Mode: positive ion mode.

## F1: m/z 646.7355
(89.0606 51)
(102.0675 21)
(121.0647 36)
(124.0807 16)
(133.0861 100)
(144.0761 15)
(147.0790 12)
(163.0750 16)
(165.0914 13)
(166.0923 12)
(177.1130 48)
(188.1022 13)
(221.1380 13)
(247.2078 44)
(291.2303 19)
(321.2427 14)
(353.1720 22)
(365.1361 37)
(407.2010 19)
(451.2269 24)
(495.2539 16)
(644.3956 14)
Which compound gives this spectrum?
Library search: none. No confident formula. Low-mass fragments fit 89.0606 C4H9O2+. Often a marker: 89.0606 (polyethylene glycol unit); isomers are possible. Retention time: 6.9 min.

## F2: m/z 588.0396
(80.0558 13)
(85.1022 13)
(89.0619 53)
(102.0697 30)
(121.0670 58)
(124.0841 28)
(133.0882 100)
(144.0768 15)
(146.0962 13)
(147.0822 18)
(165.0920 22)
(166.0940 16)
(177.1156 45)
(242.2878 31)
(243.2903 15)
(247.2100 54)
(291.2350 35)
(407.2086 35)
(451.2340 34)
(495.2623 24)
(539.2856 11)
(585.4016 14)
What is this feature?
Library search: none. No confident formula. Low-mass fragments fit 85.1022 C6H13+. Retention time: 6.9 min.

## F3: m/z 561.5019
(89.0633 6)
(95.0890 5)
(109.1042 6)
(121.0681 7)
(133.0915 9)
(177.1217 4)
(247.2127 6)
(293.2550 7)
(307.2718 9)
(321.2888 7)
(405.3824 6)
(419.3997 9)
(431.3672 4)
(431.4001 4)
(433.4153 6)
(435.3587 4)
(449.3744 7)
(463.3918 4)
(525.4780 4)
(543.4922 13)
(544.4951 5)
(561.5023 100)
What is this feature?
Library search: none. No confident formula. Mass differences fit H2O to 543.4922, 2 H2O to 525.4780. Retention time: 6.9 min.

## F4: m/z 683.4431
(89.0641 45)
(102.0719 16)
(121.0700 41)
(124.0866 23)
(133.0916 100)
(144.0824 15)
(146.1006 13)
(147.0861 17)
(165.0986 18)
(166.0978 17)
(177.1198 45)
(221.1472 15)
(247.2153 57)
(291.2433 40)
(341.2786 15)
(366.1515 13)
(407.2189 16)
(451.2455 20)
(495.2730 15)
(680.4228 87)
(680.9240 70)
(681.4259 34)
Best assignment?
Best ion formula, uncertain: C35H64NaO11+. This scan alone may not settle the call. Retention time: 7.0 min.

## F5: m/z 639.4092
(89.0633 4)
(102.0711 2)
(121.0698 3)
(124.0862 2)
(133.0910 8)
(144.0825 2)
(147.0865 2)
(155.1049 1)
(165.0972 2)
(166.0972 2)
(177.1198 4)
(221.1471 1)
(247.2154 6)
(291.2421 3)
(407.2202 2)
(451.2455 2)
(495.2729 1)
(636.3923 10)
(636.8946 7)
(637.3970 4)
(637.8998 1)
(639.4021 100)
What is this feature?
Best ion formula, uncertain: C33H60NaO10+. This scan alone may not settle the call. Retention time: 7.0 min.

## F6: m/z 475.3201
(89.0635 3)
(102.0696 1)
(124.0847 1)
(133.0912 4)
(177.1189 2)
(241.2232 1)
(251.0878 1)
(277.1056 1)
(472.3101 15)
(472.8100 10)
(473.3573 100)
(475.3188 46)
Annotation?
Best ion formula, uncertain: C27H43N2O5+. The call may need more than this one scan. Much of the strong signal is not assigned to this ion. Retention time: 7.2 min.

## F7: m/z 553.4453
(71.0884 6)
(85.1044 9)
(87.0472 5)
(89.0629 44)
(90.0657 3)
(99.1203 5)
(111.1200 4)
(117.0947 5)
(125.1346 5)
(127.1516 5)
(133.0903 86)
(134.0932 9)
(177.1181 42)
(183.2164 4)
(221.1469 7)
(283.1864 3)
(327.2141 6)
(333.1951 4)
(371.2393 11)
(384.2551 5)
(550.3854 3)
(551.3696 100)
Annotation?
Best ion formula, uncertain: C28H61N2O8+. This ion alone may not settle the call. Much of the strong signal is not assigned to this ion. Retention time: 7.2 min.

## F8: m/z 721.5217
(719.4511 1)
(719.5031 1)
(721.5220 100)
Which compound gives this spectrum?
Best ion formula, uncertain: C40H74NaO9+. This ion alone may not settle the call. Retention time: 7.7 min.

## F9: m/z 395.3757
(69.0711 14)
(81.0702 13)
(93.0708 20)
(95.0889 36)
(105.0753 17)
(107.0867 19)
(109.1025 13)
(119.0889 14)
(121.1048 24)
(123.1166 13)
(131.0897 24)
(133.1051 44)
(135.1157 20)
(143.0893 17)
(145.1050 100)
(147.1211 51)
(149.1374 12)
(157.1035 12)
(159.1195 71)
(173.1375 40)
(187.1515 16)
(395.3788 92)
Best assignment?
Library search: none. No confident formula. Low-mass fragments fit 109.1025 C8H13+, 107.0867 C8H11+, 93.0708 C7H9+, 69.0711 C5H9+. Retention time: 7.9 min.

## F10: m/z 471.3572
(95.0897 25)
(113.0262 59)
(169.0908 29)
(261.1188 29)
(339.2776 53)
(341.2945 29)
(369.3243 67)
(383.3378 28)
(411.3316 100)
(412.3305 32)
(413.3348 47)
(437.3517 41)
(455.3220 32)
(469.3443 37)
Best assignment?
Best ion formula, uncertain: C29H47N2O3+. This scan alone may not settle the call. Retention time: 8.0 min.

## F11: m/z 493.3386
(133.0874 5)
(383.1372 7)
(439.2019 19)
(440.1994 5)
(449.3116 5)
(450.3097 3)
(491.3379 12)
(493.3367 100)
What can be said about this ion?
Best ion formula, uncertain: C29H46N2NaO3+. This ion alone may not settle the call. Retention time: 8.0 min.

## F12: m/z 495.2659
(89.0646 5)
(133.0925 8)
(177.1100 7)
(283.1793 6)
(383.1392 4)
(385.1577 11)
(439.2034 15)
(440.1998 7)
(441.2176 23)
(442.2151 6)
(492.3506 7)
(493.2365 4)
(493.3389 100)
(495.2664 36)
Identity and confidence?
Ion formula C30H40O4P+; adduct and structure open. This scan alone may not settle the call. Retention time: 8.1 min.

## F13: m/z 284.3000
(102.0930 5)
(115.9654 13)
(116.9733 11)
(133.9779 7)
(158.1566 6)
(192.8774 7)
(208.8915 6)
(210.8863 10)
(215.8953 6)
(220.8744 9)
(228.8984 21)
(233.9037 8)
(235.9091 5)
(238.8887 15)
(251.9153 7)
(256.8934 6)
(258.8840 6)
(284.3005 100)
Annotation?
Likely inorganic or metal-containing ion. This scan alone may not settle the call. (p = 0.78). Retention time: 8.5 min.

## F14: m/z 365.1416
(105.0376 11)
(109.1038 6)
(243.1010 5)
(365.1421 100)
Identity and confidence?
Best ion formula, uncertain: C22H21O5+. Possibly formed in the source. Retention time: 8.7 min.

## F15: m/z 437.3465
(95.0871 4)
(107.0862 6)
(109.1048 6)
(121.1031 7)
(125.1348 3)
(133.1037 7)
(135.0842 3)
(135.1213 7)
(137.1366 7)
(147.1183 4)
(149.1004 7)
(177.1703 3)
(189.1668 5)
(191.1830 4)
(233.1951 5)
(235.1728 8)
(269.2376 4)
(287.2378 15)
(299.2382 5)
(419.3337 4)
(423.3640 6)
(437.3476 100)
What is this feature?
Ion formula C30H45O2+; adduct and structure open. This scan alone may not settle the call. Retention time: 8.9 min.

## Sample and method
Organism: Homo sapiens
Mass spectrometer: maXis
Preparation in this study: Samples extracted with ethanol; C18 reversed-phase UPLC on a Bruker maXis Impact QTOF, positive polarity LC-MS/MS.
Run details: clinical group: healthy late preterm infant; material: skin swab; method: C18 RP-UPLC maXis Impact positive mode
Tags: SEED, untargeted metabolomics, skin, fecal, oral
